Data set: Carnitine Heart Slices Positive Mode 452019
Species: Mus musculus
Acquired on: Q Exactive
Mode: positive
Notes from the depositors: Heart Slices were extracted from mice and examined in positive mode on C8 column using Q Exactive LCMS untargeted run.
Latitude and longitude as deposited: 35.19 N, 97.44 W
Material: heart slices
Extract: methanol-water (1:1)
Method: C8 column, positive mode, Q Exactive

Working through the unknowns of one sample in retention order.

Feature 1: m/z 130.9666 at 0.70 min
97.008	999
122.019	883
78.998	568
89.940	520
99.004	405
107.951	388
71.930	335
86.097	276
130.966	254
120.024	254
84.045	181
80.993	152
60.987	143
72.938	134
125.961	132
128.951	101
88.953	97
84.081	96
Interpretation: Probably not a sample metabolite as such: iron adduct ion, FeC2H5NO2+. This scan alone may not settle the call. Estimated probability 0.95.

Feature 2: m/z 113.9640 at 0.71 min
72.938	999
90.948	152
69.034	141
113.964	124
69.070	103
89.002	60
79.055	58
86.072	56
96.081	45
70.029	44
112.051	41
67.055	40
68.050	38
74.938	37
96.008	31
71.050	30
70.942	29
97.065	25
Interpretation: Probably not a sample metabolite as such: iron adduct ion, FeC2H4NO+. This scan alone may not settle the call. Estimated probability 0.95.

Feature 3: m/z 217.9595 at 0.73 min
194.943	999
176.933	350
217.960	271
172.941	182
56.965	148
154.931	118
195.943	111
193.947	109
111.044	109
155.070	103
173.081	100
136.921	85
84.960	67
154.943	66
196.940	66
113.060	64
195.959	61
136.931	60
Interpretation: Likely inorganic or metal-containing ion. Estimated probability 0.80.

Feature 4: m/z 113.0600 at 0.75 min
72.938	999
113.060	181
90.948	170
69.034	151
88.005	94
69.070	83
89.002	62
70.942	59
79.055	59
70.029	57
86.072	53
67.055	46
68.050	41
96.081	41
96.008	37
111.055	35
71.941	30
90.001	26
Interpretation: Tentative composition C6H9O2+. Possibly formed in the source. Some main peaks are unassigned, so the spectrum may be mixed.

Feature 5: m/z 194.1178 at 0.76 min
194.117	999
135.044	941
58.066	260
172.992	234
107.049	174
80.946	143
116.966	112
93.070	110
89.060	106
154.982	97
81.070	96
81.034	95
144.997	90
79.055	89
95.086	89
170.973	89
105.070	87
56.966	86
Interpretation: Ion C11H16NO2+, likely [M+H]+ of C11H15NO2; structure open. Estimated probability 0.78.
Peak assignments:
  58.066: C3H8N+ (C8H8O2 lost)
  79.055: C6H7+ (C5H9NO2 lost)
  81.034: C5H5O+ (C6H11NO lost)
  81.070: C6H9+ (C5H7NO2 lost)
  93.070: C7H9+ (C4H7NO2 lost)
  95.086: C7H11+ (C4H5NO2 lost)
  105.070: C8H9+ (C3H7NO2 lost)
  107.049: C7H7O+ (C4H9NO lost)
  135.044: C8H7O2+ (C3H9N lost)
  194.117: C11H16NO2+ (precursor)

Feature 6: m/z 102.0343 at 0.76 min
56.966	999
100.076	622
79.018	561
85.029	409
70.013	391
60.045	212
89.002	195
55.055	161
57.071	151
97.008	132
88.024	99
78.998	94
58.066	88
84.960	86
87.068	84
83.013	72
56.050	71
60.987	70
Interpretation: Unassigned.

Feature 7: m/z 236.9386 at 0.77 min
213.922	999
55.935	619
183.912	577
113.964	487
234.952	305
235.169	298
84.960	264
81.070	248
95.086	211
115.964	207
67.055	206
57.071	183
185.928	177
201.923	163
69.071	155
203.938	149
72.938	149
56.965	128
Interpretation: Likely inorganic or metal-containing ion. This scan alone may not settle the call. Estimated probability 0.78.

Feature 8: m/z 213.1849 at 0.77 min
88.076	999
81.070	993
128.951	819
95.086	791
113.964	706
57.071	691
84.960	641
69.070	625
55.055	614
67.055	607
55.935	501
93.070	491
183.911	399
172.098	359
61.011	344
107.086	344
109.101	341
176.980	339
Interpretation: Ion C13H25O2+, likely [M+H]+ of C13H24O2; structure open.
